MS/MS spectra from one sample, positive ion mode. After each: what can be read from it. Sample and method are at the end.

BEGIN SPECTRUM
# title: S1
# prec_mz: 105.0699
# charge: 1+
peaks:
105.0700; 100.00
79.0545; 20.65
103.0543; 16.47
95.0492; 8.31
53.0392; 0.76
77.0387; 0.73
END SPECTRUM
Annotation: Ion formula C8H9+; adduct and structure open. RT = 0.7 min

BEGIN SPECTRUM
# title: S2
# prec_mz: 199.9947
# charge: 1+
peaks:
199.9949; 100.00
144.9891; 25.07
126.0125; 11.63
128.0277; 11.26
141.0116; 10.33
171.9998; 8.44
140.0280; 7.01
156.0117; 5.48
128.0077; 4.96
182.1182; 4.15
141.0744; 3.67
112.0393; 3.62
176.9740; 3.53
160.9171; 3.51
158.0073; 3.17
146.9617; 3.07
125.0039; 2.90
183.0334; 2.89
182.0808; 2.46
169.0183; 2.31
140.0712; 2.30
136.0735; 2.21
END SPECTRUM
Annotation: Neutral losses: CO to 171.9998. Best ion formula, uncertain: C6H6N3OS2+. May be an in-source fragment. RT = 0.6 min

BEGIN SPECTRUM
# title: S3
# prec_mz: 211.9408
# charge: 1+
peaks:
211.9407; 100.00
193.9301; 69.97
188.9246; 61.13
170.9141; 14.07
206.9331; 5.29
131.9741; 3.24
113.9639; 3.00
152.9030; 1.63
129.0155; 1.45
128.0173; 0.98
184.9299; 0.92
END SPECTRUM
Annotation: Reads as inorganic or metal-containing ion. RT = 0.9 min

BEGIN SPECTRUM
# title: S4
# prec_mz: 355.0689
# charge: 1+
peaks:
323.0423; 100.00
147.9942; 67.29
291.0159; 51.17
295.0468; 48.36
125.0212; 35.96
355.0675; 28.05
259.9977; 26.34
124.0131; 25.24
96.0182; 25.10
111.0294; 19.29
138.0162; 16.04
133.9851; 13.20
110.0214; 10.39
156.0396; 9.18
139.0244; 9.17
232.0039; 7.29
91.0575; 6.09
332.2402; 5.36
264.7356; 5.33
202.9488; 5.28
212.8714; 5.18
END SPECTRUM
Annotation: Neutral losses: CH4O to 323.0423, C2H4O2 to 295.0468. RT = 0.9 min

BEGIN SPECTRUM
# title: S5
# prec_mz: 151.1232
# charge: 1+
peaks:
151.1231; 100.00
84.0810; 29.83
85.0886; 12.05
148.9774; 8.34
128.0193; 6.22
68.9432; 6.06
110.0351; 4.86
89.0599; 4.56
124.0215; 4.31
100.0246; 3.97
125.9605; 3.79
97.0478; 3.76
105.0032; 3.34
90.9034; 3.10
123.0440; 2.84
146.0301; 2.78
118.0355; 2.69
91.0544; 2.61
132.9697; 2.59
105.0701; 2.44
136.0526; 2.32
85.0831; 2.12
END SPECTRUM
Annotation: Best ion formula, uncertain: C9H15N2+. RT = 0.6 min

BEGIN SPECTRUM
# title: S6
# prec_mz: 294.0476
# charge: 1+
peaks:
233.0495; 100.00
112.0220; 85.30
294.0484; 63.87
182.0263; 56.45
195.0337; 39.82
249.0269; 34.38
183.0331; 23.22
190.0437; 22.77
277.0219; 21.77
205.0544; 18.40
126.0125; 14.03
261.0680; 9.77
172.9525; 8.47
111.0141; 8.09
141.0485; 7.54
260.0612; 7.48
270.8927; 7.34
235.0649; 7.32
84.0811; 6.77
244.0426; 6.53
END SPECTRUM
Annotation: Neutral losses: NH3 to 277.0219, CH3NO to 249.0269. Low-mass fragments fit 84.0811 C5H10N+. RT = 0.6 min

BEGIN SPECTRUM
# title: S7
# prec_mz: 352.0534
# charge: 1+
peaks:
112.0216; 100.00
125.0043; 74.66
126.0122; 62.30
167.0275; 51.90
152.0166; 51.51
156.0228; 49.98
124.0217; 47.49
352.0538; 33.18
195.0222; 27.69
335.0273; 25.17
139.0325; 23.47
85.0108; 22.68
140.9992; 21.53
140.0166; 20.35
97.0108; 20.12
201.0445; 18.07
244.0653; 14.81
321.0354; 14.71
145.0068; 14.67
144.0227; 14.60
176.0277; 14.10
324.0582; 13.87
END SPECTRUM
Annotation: Neutral losses: NH3 to 335.0273, CO to 324.0582. RT = 0.6 min

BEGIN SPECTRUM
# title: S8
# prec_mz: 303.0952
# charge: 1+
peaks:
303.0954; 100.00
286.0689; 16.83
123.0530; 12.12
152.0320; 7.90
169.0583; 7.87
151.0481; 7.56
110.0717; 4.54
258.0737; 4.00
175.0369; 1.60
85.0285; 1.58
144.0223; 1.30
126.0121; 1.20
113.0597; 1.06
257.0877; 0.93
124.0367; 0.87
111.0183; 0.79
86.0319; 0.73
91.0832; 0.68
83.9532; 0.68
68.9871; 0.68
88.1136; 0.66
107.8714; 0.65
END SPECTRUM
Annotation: Neutral losses: NH3 to 286.0689, CH3NO to 258.0737. [M+Na]+ of C13H16N2O5; a weak lead is 3-hydroxyphenylacetoylglutamine, NC(=O)CCC(NC(=O)Cc1cccc(O)c1)C(=O)O or something close to it. RT = 0.7 min

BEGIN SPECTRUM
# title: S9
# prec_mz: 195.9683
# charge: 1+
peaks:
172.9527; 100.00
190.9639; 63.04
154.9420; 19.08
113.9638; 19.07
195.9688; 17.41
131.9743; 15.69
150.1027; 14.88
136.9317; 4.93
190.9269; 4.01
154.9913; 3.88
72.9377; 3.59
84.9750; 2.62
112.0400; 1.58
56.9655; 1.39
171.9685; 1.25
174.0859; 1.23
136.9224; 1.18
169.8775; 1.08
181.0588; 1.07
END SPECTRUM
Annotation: Reads as inorganic or metal-containing ion. RT = 0.7 min

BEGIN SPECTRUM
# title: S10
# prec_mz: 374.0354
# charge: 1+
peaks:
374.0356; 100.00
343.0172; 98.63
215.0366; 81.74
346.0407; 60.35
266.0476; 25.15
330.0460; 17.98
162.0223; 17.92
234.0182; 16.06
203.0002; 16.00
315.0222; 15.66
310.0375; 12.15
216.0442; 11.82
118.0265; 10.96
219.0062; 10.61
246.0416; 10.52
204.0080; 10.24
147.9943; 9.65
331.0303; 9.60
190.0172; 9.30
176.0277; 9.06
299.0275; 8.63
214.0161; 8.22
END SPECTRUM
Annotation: Neutral losses: CO to 346.0407, CO2 to 330.0460. RT = 0.6 min

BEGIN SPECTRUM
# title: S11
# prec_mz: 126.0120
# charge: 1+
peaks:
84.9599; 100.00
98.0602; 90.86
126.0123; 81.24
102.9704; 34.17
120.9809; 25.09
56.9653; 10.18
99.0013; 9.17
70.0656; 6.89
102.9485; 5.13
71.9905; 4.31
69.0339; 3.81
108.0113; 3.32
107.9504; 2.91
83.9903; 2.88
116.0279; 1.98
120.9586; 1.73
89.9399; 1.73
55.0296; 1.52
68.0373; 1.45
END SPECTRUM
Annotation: Reads as inorganic or metal-containing ion. RT = 0.7 min

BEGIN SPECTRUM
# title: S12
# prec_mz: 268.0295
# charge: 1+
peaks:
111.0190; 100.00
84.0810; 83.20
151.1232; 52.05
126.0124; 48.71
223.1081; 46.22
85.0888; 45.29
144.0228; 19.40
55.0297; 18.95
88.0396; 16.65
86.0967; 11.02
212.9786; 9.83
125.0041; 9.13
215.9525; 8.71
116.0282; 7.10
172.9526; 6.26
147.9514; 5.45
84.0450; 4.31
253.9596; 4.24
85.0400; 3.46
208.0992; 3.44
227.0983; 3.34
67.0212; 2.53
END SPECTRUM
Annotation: Low-mass fragments fit 111.0190 C4H3N2O2+, 88.0396 C3H6NO2+. RT = 0.6 min

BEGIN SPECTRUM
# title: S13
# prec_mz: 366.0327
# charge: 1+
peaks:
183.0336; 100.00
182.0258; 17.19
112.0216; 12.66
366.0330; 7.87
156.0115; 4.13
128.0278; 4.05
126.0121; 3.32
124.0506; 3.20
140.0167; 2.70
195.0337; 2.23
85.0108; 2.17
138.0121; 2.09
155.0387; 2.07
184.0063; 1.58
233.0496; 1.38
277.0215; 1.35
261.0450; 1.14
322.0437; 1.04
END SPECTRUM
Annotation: Likely formula C13H11N5O4S2 ([M+H]+, ion C13H12N5O4S2+). RT = 0.6 min

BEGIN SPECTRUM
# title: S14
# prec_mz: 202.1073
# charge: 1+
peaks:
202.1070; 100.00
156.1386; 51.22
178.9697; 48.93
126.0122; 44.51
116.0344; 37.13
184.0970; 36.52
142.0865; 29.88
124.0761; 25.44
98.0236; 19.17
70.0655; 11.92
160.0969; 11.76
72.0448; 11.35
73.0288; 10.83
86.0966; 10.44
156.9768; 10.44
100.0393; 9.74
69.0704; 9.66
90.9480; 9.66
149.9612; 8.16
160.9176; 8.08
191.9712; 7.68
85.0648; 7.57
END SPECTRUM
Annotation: Neutral losses: H2O to 184.0970, C2H2O to 160.0969, C2H4O2 to 142.0865, C5H8O4 to 70.0655. Ion formula C9H16NO4+; adduct and structure open. RT = 0.7 min.
Candidates for C9H17NO5 [M+H-H2O]+, with the chance of each: pantothenic acid, CC(C)(CO)C(O)C(=O)NCCC(=O)O, p=0.28 | other, p=0.72

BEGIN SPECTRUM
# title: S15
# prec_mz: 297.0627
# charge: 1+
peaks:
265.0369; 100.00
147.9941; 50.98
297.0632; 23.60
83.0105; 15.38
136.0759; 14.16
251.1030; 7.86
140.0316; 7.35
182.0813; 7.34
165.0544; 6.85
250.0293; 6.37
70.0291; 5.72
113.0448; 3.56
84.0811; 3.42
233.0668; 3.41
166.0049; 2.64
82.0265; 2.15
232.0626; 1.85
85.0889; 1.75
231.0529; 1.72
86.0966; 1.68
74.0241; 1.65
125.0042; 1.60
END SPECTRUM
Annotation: Neutral losses: CH4O to 265.0369. Low-mass fragments fit 136.0759 C8H10NO+, 70.0291 C3H4NO+. RT = 0.5 min

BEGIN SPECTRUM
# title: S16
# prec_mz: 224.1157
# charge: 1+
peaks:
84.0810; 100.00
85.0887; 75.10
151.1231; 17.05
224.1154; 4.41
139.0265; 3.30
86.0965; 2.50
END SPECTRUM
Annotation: Low-mass fragments fit 151.1231 C9H15N2+, 84.0810 C5H10N+. Often a marker: 84.0810 (lysine or pipecolate immonium); isomers are possible. RT = 0.6 min

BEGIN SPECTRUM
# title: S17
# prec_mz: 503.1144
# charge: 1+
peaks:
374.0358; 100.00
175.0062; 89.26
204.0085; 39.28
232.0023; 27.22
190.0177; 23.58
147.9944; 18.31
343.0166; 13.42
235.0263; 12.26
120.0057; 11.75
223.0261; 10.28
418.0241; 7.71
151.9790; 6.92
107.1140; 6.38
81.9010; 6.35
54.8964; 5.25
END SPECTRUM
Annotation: [M+Na]+ of C19H24N6O5S2, probably Cefepime, CON=C(C(=O)NC1C(=O)N2C(C(=O)[O-])=C(C[N+]3(C)CCCC3)CSC12)c1csc(N)n1. RT = 0.9 min.
Candidates for C19H24N6O5S2 [M+Na]+, with the chance of each: Cefepime, CON=C(C(=O)NC1C(=O)N2C(C(=O)[O-])=C(C[N+]3(C)CCCC3)CSC12)c1csc(N)n1, p=0.77 | other, p=0.23

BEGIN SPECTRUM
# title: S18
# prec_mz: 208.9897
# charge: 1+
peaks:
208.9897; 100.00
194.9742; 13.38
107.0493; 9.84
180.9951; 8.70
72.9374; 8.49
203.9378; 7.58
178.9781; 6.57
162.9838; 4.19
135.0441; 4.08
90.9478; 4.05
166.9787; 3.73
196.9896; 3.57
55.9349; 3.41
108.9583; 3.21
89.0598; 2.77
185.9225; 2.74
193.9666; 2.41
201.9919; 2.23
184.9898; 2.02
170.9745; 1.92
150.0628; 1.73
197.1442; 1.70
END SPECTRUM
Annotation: Neutral losses: CO to 180.9951, CH2O to 178.9781, C2H2O to 166.9787, CH2O2 to 162.9838. RT = 1.1 min

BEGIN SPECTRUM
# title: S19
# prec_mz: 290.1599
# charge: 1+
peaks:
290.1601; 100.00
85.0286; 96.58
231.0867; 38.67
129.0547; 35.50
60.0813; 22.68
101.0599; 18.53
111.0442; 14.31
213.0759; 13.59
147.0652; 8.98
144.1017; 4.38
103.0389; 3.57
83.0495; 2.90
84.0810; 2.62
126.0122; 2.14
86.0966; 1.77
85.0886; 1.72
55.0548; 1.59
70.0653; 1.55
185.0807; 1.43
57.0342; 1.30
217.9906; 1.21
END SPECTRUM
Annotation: Neutral losses: C3H9N to 231.0867. Tentatively the lipid CAR 6:1;O2 (C13H23NO6, [M+H]+). RT = 0.6 min

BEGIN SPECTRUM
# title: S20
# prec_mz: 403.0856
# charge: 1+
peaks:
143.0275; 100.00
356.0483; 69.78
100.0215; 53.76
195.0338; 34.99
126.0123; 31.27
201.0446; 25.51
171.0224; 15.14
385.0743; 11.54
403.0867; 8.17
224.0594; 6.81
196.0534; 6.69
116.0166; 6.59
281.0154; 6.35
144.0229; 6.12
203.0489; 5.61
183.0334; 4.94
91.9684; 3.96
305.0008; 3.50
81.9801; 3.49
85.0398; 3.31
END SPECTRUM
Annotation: Neutral losses: H2O to 385.0743. RT = 1.0 min

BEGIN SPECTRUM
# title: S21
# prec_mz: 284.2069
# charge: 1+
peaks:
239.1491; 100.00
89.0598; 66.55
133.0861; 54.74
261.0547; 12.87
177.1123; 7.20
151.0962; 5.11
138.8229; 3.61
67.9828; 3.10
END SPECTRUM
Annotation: Neutral losses: C2H7N to 239.1491. [M+NH4]+ of C12H26O6; best candidate, uncertain: 3,6,9,12,15-Pentaoxaheptadecan-1-ol, CCOCCOCCOCCOCCOCCO. RT = 1.0 min.
Candidates for C12H26O6 [M+NH4]+, with the chance of each: 3,6,9,12,15-Pentaoxaheptadecan-1-ol, CCOCCOCCOCCOCCOCCO, p=0.54 | other, p=0.46

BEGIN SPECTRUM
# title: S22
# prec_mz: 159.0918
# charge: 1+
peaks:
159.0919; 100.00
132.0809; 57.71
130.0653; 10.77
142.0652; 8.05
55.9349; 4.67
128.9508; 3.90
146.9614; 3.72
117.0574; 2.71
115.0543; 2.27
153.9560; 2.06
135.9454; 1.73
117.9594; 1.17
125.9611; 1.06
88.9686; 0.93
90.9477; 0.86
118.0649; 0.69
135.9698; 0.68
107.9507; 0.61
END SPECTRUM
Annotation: Neutral losses: NH3 to 142.0652, HCN to 132.0809. Likely formula C10H10N2 ([M+H]+, ion C10H11N2+). RT = 0.9 min.
Candidates for C10H10N2 [M+H]+, with the chance of each: 1,2,3,4-tetrahydropyrrolo[2,3-b]indole, c1ccc2c3c([nH]c2c1)NCC3, p=0.15 | other, p=0.85

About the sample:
Organism: Homo sapiens
Instrument: Q Exactive
Preparation in this study: Positive mode LC-MS/MS on Q Exactive with C8, C18 or polar C18 columns.
Method: positive mode, polar C18 column, Q Exactive
Dataset: HIV-Associated Neurocognitive Disorder Column Test
Accession: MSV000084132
